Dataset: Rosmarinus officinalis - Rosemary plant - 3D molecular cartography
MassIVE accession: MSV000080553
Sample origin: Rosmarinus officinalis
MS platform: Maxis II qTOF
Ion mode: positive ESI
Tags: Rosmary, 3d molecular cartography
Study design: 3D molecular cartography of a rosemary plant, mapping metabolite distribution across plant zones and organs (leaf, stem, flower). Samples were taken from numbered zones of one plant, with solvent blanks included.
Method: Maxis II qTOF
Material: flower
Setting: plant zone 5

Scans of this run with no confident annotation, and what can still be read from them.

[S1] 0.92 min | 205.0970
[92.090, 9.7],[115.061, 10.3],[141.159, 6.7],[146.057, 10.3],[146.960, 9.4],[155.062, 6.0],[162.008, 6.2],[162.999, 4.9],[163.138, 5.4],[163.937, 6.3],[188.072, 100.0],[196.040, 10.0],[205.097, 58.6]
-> C11H13N2O2+; most likely C11H12N2O2 as [M+H]+. No structure assigned.

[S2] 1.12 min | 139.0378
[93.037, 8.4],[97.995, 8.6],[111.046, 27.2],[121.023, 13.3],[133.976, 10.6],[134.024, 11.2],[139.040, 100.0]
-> Best ion formula, uncertain: C7H7O3+.

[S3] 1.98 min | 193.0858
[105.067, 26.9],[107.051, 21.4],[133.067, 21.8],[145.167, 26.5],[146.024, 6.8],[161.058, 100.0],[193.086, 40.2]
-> Neutral losses: CH4O to 161.058. Composition C11H13O3+; not identified further. A better scan would help confirm this. Estimated probability 0.97.

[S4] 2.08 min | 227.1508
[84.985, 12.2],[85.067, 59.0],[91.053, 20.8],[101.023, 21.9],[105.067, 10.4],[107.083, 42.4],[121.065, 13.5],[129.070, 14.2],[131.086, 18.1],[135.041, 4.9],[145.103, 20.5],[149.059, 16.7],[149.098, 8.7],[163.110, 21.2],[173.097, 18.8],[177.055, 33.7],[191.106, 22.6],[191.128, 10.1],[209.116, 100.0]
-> Neutral losses: 2 H2O to 191.128. Low-mass fragments fit 131.086 C10H11+. No confident formula. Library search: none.

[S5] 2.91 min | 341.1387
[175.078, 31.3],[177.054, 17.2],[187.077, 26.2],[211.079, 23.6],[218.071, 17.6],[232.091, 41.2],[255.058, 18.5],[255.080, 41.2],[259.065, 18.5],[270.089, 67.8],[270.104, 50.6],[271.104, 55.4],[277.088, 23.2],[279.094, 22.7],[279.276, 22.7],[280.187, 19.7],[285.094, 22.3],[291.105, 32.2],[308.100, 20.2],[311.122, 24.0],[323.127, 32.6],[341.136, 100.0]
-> Neutral losses: H2O to 323.127. Peaks explained: 323.127 C20H19O4+, 255.080 C19H11O+, 177.054 C10H9O3+. Best ion formula, uncertain: C20H21O5+.

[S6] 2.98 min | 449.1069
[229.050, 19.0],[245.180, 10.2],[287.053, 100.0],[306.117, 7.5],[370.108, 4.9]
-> Neutral losses: C6H10O5 to 287.053. Peaks explained: 287.053 C15H11O6+, 229.050 C13H9O4+. Best ion formula, uncertain: C21H21O11+. Likely class: Flavonoids. Estimated probability 0.68.

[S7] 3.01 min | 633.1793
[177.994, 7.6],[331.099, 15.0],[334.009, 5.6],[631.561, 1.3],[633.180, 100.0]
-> [M+Na]+ of C28H34O15; a weak lead is Hesperidin, COc1ccc(C2CC(=O)c3c(O)cc(OC4OC(COC5OC(C)C(O)C(O)C5O)C(O)C(O)C4O)cc3O2)cc1O or something close to it. Estimated probability 0.52.
Possible structures for C28H34O15 [M+Na]+ (probability): 0.41 Hesperidin, COc1ccc(C2CC(=O)c3c(O)cc(OC4OC(COC5OC(C)C(O)C(O)C5O)C(O)C(O)C4O)cc3O2)cc1O; 0.03 Clematin, COc1cc(C2CC(=O)c3c(O)cc(OC4OC(COC5OC(C)C(O)C(O)C5O)C(O)C(O)C4O)cc3O2)ccc1O; 0.56 other

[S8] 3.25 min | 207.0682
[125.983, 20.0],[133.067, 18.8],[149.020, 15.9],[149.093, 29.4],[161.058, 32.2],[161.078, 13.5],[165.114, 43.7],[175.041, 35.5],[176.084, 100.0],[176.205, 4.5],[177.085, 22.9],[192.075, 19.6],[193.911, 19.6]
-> Neutral losses: CH4O to 175.041, C2H2O3 to 133.067. No confident formula. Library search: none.

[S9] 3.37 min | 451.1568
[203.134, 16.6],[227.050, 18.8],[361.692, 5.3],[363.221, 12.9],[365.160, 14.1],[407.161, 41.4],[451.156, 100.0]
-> Composition C20H28NaO10+; not identified further. Another ion of the same compound would help confirm this.

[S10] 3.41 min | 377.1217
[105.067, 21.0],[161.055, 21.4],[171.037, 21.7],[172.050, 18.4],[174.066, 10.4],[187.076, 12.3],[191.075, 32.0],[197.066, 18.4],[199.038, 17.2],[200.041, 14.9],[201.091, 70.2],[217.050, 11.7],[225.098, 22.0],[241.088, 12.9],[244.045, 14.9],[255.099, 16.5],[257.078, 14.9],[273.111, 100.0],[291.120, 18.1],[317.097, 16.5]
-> Neutral losses: C2H4O2 to 317.097, C3H2O3 to 291.120, C6H8O6 to 201.091. No confident formula. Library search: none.

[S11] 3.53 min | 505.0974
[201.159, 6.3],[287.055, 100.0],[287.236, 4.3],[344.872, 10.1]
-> Best ion formula, uncertain: C23H21O13+. Likely class: Flavonoids. Estimated probability 0.59.
Possible structures for C23H20O13 [M+H]+ (probability): 0.25 CC(=O)OC1C(Oc2cc(-c3cc(=O)c4c(O)cc(O)cc4o3)ccc2O)OC(C(=O)O)C(O)C1O; 0.13 CC(=O)C1(O)C(C(=O)O)OC(Oc2cc(-c3cc(=O)c4c(O)cc(O)cc4o3)ccc2O)C(O)C1O; 0.04 Luteolin 3'-(3''-acetylglucuronide), CC(=O)OC1C(O)C(Oc2cc(-c3cc(=O)c4c(O)cc(O)cc4o3)ccc2O)OC(C(=O)O)C1O; 0.03 CC(=O)OC1C(C(=O)O)OC(Oc2cc(-c3cc(=O)c4c(O)cc(O)cc4o3)ccc2O)C(O)C1O; 0.55 other

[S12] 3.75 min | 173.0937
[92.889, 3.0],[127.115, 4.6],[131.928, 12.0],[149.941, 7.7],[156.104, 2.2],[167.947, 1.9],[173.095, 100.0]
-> Best ion formula, uncertain: C10H14NaO+. Another ion of the same compound would help confirm this.

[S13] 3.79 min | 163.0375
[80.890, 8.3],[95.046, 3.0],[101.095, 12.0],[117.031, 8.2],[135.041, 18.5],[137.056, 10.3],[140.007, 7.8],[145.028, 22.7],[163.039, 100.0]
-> Neutral losses: CH2O2 to 117.031. Best ion formula, uncertain: C9H7O3+.

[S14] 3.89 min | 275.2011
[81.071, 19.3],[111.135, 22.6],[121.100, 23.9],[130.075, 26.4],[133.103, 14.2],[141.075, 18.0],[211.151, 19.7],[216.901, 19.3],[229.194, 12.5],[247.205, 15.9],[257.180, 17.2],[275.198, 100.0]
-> Neutral losses: CO to 247.205, CH2O2 to 229.194. Best ion formula, uncertain: C18H27O2+. Another ion of the same compound would help confirm this.

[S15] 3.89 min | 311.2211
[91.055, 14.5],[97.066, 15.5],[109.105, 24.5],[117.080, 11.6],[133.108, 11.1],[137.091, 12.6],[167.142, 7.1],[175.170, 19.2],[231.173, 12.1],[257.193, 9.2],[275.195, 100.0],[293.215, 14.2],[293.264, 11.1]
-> Best ion formula, uncertain: C18H31O4+. Another ion of the same compound would help confirm this.

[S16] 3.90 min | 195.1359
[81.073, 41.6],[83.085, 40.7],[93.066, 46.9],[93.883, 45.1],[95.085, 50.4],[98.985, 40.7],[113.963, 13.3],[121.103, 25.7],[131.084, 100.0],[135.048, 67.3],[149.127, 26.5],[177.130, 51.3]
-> Low-mass fragments fit 83.085 C6H11+. No confident formula. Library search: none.

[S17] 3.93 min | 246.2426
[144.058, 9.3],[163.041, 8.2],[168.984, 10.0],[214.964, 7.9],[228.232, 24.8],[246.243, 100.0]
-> Neutral losses: H2O to 228.232. C14H32NO2+; most likely C14H31NO2 as [M+H]+. No structure assigned.

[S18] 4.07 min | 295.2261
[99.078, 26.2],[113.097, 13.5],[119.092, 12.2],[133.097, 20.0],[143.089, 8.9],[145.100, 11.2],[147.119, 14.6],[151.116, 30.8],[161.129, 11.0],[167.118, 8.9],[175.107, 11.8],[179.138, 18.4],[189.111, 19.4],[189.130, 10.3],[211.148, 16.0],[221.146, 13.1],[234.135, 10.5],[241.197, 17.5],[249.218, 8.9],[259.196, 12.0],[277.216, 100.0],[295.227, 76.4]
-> Neutral losses: H2O to 277.216. Main product ions: 277.216 C18H29O2+, 211.148 C16H19+, 145.100 C11H13+, 113.097 C7H13O+. C18H31O3+; most likely C18H30O3 as [M+H]+. No structure assigned.

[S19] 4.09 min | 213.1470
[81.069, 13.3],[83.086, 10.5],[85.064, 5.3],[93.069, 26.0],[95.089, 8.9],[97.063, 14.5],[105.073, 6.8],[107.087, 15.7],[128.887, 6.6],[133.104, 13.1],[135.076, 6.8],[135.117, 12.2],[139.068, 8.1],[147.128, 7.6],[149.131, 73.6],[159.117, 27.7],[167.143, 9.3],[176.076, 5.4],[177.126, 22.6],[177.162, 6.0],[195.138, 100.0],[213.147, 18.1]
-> Neutral losses: 2 H2O to 177.126, CH2O2 + H2O to 149.131. C12H21O3+; most likely C12H20O3 as [M+H]+. No structure assigned. Estimated probability 0.81.
Possible structures (probability): 0.17 Dodecanedioic acid, O=C(O)CCCCCCCCCCC(=O)O as [M+H-H2O]+; 0.05 oxacyclotridecane-2,9-dione, O=C1CCCCCCC(=O)OCCCC1 as [M+H]+; 0.78 other

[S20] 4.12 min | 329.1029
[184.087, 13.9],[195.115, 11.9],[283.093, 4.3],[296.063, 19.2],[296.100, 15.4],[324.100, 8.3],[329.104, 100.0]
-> Best ion formula, uncertain: C18H17O6+. A better scan would help confirm this.

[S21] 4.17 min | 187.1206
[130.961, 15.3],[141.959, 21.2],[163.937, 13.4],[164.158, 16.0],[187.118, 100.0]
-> Composition C10H16N2Na+; not identified further. Another ion of the same compound would help confirm this.

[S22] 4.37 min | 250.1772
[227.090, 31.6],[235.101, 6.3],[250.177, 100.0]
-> Composition C13H25NNaO2+; not identified further. Another ion of the same compound would help confirm this.
